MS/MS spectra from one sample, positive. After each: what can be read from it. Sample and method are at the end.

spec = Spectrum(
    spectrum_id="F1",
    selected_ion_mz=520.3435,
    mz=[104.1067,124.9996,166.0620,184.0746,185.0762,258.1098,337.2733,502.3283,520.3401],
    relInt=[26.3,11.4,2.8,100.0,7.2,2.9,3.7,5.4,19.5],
    ion=["C5H14NO+","C2H6O4P+","","","","","","C26H49NO6P+ loss of H2O","precursor"]
)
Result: C26H51NO7P+; most likely C26H50NO7P as [M+H]+. No structure assigned. Likely class: Glycerophospholipids. Estimated probability 0.98. Eluted at 5.7 min.

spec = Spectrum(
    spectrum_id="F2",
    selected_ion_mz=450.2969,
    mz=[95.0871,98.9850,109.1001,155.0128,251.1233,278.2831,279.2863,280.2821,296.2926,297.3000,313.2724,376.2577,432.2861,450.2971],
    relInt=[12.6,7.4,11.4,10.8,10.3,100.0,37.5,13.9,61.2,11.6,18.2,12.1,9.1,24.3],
    ion=["","","C8H13+","","","C19H36N+","","","C19H38NO+","","C19H37O3+","C19H39NO4P+ loss of C3H6O2","C22H43NO5P+ loss of H2O","precursor"]
)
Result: A weak lead: LPE O-17:2, C22H44NO6P, [M+H]+. Estimated probability 0.51. Eluted at 6.0 min.

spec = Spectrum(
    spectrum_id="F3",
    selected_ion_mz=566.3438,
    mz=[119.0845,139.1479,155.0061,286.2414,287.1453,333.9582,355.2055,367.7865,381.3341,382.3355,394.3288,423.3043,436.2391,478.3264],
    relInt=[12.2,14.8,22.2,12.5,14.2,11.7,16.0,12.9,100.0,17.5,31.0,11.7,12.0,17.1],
    ion=["C9H11+","C10H19+","","","C14H23O6+","","","","C24H45O3+","","C24H44NO3+","","","C24H49NO6P+ loss of C3H4O3"]
)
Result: Best ion formula, uncertain: C27H53NO9P+. Estimated probability 0.76. Eluted at 7.3 min.

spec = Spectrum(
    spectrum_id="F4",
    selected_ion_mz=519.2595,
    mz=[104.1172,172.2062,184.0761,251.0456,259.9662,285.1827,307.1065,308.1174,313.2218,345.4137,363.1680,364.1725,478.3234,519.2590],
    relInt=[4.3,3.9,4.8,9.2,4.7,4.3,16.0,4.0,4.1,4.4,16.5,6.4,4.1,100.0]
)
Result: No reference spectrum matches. No formula scored well. Small ions: 172.2062 C11H26N+, 104.1172 C4H14N3+. Eluted at 8.2 min.

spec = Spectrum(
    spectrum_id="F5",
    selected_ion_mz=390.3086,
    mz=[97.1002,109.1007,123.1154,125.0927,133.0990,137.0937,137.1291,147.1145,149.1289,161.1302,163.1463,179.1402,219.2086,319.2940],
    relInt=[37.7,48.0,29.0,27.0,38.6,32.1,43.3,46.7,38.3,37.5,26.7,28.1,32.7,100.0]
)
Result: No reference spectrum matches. No formula scored well. Small ions: 109.1007 C8H13+, 97.1002 C7H13+. Eluted at 8.4 min.

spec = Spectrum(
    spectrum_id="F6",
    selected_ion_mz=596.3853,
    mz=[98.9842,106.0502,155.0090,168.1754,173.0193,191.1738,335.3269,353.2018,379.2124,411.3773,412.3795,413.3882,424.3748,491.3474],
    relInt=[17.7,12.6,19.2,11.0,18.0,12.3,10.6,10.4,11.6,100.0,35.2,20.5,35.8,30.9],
    ion=["H4O4P+","C3H8NO3+","C3H8O5P+","","C3H10O6P+","","C23H43O+","","","","","","C26H50NO3+","C26H52O6P+"]
)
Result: Best ion formula, uncertain: C29H59NO9P+. This scan alone may not settle the call. Estimated probability 0.70. Eluted at 9.0 min.

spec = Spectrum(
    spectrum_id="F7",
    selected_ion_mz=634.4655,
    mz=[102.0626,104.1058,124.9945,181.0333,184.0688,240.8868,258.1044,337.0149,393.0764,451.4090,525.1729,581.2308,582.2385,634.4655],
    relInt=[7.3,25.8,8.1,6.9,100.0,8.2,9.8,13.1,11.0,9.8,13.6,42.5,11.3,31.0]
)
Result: Best ion formula, uncertain: C37H64NO7+. Some main peaks are unassigned, so the spectrum may be mixed. Eluted at 9.9 min.

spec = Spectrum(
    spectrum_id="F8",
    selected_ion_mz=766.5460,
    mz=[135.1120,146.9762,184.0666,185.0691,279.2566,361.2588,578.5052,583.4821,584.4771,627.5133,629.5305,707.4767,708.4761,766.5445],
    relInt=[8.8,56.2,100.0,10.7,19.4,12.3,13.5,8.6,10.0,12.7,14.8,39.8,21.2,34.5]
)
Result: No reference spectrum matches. No formula scored well. Eluted at 10.7 min.

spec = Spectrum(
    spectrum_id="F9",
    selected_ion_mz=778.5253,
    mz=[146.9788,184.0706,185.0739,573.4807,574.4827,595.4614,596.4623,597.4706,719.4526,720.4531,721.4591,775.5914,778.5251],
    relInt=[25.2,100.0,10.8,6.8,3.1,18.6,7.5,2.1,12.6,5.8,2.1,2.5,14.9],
    ion=["","","","","","","","","C39H69NaO8P+ loss of C3H9N","","","","precursor"]
)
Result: Best ion formula, uncertain: C42H78NNaO8P+. Estimated probability 0.87. Eluted at 11.6 min.

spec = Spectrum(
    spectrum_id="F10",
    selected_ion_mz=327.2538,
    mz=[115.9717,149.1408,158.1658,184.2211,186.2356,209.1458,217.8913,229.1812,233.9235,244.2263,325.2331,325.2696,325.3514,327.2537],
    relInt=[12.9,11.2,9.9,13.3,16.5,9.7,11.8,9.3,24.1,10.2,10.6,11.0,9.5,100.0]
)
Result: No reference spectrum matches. No formula scored well. Neutral losses: C2H8NO4P to 186.2356. Eluted at 13.9 min.

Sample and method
Species: Homo sapiens
Acquired on: maXis
Preparation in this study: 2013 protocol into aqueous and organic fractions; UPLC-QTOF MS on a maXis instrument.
Method: organic extract, maXis
Material: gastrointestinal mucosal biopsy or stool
Title: Human dataset
Repository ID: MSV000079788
